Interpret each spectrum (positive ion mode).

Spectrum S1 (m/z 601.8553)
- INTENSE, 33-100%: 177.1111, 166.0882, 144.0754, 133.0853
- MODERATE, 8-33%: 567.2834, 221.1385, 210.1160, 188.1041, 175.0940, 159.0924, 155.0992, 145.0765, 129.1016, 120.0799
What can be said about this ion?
By mass alone: 144.0754 C5H10N3O2+, 120.0799 C8H10N+. Possible markers: 120.0799 (phenylalanine immonium). RT 5.0 min.

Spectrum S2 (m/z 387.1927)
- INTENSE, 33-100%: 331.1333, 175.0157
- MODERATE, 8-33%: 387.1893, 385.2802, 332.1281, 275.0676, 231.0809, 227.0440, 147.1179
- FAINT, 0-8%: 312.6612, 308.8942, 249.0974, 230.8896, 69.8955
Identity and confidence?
Tentative composition C21H27N2O5+. This scan alone may not settle the call. Much of the strong signal is not assigned to this ion. RT 7.8 min.

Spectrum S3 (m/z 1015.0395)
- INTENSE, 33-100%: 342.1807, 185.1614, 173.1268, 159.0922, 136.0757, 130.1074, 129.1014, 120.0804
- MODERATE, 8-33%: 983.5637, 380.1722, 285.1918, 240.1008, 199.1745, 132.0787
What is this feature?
By mass alone: 136.0757 C8H10NO+, 120.0804 C8H10N+. Possible markers: 136.0757 (tyrosine immonium), 120.0804 (phenylalanine immonium). RT 7.2 min.

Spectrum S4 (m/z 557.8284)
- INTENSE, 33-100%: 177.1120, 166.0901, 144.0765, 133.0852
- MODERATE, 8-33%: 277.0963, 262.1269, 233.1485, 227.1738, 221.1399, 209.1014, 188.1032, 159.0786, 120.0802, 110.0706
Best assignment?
By mass alone: 120.0802 C8H10N+, 110.0706 C5H8N3+. Possible markers: 110.0706 (histidine immonium). RT 4.9 min.

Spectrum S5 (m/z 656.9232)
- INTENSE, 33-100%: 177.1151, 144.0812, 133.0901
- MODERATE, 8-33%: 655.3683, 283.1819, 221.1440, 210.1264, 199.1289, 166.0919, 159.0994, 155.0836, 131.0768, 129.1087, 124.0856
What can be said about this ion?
By mass alone: 144.0812 C10H10N+. RT 5.2 min.

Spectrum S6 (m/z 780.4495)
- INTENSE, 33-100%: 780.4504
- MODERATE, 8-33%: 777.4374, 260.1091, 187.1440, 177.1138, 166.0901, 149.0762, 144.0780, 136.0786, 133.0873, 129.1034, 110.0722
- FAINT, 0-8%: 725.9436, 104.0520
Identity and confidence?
No confident match or formula. RT 5.4 min.

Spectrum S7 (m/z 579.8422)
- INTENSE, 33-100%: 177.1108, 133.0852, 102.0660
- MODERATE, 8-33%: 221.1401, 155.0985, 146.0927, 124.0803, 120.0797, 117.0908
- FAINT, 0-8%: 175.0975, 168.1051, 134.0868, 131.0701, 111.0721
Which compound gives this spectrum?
By mass alone: 131.0701 C6H11O3+, 120.0797 C8H10N+. RT 5.0 min.

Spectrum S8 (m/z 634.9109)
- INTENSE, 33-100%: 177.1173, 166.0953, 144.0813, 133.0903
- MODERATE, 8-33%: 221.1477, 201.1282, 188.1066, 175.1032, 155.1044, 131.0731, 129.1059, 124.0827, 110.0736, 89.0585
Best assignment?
By mass alone: 144.0813 C10H10N+, 89.0585 C4H9O2+. RT 5.1 min.

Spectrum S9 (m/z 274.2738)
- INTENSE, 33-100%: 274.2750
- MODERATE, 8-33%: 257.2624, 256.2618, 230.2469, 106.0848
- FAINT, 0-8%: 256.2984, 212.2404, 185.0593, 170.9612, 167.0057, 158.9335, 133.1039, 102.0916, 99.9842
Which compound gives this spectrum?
Ion formula C16H36NO2+; adduct and structure open. RT 7.0 min.

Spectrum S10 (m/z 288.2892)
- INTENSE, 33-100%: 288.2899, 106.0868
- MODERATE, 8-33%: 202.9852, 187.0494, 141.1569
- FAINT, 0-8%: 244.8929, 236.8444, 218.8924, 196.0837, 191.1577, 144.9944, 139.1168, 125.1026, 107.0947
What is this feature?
Ion formula C17H38NO2+; adduct and structure open. RT 7.3 min.

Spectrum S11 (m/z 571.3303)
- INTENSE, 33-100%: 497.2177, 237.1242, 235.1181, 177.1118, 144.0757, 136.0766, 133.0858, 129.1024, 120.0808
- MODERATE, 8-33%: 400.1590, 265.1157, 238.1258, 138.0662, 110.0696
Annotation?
By mass alone: 144.0757 C5H10N3O2+, 133.0858 C6H13O3+, 129.1024 C6H13N2O+, 120.0808 C8H10N+. Possible markers: 133.0858 (polyethylene glycol unit), 120.0808 (phenylalanine immonium). RT 5.0 min.

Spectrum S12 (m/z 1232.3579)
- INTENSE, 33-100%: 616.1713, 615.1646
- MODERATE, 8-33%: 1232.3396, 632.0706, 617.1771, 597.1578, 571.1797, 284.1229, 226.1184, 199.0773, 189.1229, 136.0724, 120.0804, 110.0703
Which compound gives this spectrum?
By mass alone: 120.0804 C8H10N+, 110.0703 C5H8N3+. Possible markers: 120.0804 (phenylalanine immonium). RT 7.5 min.

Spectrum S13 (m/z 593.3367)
- INTENSE, 33-100%: 395.1819, 367.1826, 303.1708 [C17H23N2O3+], 248.1634 [C15H22NO2+], 220.1157, 181.1084, 180.1032, 133.0851
- MODERATE, 8-33%: 344.1776 [C24H24O2+•], 201.1274 [C14H17O+], 155.0964, 147.0395 [C4H7N2O4+], 130.0836, 120.0793
Best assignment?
Tentative composition C33H45N4O6+. This scan alone may not settle the call. Confidence 0.59. RT 7.2 min.
Structure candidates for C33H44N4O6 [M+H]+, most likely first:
  Urobilinogen, CCC1=C(C)C(Cc2[nH]c(Cc3[nH]c(CC4NC(=O)C(C)=C4CC)c(C)c3CCC(=O)O)c(CCC(=O)O)c2C)NC1=O 25%
  other 75%

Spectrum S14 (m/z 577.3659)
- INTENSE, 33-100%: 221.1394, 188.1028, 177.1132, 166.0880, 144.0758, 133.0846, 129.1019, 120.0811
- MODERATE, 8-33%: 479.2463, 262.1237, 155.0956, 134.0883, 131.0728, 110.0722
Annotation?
By mass alone: 144.0758 C5H10N3O2+, 120.0811 C8H10N+. Possible markers: 120.0811 (phenylalanine immonium). RT 4.9 min.

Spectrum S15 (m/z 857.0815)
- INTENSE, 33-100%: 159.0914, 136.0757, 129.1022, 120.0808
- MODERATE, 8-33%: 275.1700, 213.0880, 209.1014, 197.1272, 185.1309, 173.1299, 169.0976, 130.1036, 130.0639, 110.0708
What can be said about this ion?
By mass alone: 159.0914 C10H11N2+, 136.0757 C8H10NO+, 130.0639 C9H8N+, 129.1022 C6H13N2O+, 120.0808 C8H10N+. Possible markers: 159.0914 (tryptophan immonium), 136.0757 (tyrosine immonium), 130.0639 (indole methylene). RT 7.1 min.

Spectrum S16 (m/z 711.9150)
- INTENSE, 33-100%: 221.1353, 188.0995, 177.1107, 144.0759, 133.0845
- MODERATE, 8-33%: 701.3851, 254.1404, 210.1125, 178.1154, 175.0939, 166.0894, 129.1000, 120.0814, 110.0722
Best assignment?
By mass alone: 144.0759 C5H10N3O2+, 120.0814 C8H10N+. RT 5.2 min.

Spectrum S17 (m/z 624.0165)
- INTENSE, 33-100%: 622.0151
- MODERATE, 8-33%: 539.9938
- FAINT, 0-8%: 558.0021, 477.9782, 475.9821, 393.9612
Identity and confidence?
Likely inorganic or metal-containing ion. Confidence 0.80. RT 6.8 min.

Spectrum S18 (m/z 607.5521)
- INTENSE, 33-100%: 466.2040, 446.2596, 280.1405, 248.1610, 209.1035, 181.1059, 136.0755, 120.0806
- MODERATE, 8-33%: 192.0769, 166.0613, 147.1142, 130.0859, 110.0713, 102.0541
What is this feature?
By mass alone: 136.0755 C8H10NO+, 120.0806 C8H10N+, 102.0541 C4H8NO2+. Possible markers: 136.0755 (tyrosine immonium), 120.0806 (phenylalanine immonium). RT 5.4 min.

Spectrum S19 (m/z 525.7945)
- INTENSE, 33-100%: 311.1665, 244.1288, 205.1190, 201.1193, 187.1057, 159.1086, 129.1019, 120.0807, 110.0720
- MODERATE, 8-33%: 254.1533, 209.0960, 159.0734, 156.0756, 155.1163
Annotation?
By mass alone: 156.0756 C6H10N3O2+, 120.0807 C8H10N+. Possible markers: 120.0807 (phenylalanine immonium). RT 4.9 min.

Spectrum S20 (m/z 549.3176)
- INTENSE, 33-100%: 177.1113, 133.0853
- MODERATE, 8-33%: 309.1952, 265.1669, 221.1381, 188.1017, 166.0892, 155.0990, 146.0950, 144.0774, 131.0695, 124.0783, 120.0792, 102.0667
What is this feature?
Unknown. RT 4.9 min.

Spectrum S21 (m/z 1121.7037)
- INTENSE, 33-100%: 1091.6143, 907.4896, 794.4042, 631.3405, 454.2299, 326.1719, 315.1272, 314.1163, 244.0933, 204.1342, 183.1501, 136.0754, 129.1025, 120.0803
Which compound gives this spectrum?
By mass alone: 129.1025 C6H13N2O+, 120.0803 C8H10N+. Possible markers: 120.0803 (phenylalanine immonium). RT 7.4 min.

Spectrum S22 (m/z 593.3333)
- INTENSE, 33-100%: 177.1082, 166.0882, 155.0955, 144.0742, 133.0833, 129.1003
- MODERATE, 8-33%: 221.1326 [C17H17+], 213.0874 [C9H13N2O4+], 188.1016 [C7H14N3O3+], 157.0609 [C6H9N2O3+], 136.0767, 124.0782, 110.0698, 102.0665 [C3H8N3O+]
Best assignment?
Ion C33H45N4O6+, likely [M+H]+ of C33H44N4O6; structure open. This scan alone may not settle the call. Confidence 0.72. RT 5.0 min.
Structure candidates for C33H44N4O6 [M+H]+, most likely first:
  Urobilinogen, CCC1=C(C)C(Cc2[nH]c(Cc3[nH]c(CC4NC(=O)C(C)=C4CC)c(C)c3CCC(=O)O)c(CCC(=O)O)c2C)NC1=O 34%
  other 66%

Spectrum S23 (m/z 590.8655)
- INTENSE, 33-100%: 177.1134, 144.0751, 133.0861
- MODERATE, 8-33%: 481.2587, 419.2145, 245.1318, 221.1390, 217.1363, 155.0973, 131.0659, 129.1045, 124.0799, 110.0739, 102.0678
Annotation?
By mass alone: 133.0861 C6H13O3+. Possible markers: 133.0861 (polyethylene glycol unit). RT 5.0 min.

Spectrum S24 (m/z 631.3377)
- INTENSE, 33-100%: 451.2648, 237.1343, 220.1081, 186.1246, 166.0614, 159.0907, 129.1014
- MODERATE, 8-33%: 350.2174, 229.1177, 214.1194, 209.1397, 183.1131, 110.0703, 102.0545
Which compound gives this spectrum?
By mass alone: 159.0907 C10H11N2+, 110.0703 C5H8N3+, 102.0545 C4H8NO2+. Possible markers: 159.0907 (tryptophan immonium), 110.0703 (histidine immonium). RT 4.9 min.

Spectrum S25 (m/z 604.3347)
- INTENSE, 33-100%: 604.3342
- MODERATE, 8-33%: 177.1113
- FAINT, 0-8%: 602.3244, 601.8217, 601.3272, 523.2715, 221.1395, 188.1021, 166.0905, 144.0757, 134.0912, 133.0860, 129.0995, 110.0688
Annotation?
By mass alone: 144.0757 C5H10N3O2+, 133.0860 C6H13O3+. Possible markers: 133.0860 (polyethylene glycol unit). RT 5.0 min.

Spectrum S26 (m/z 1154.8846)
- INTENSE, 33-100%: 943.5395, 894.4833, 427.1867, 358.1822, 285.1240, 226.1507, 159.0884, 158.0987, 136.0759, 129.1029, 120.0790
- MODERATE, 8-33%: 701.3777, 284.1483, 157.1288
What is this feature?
By mass alone: 136.0759 C8H10NO+, 129.1029 C6H13N2O+. Possible markers: 136.0759 (tyrosine immonium). RT 7.1 min.

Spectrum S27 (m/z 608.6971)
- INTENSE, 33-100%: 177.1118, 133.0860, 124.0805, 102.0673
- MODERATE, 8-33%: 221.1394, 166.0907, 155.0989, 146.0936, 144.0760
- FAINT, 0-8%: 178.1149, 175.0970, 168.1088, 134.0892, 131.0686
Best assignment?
By mass alone: 144.0760 C5H10N3O2+, 133.0860 C6H13O3+. Possible markers: 133.0860 (polyethylene glycol unit). RT 5.6 min.

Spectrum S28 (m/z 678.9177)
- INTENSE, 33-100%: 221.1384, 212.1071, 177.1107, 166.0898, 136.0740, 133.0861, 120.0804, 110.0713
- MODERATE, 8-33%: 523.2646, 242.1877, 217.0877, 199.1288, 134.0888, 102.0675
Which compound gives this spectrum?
By mass alone: 133.0861 C6H13O3+, 120.0804 C8H10N+. Possible markers: 133.0861 (polyethylene glycol unit), 120.0804 (phenylalanine immonium). RT 5.2 min.

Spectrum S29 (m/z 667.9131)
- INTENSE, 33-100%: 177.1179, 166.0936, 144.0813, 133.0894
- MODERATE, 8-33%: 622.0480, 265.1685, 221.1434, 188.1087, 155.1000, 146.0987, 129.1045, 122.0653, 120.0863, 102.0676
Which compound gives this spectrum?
By mass alone: 144.0813 C10H10N+. RT 5.2 min.

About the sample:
Organism: Homo sapiens
Acquired on: maXis
Material: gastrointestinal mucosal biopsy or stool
Method: aqueous extract, maXis
Project: Human dataset
Tags: Human, Gastrointestinal tract
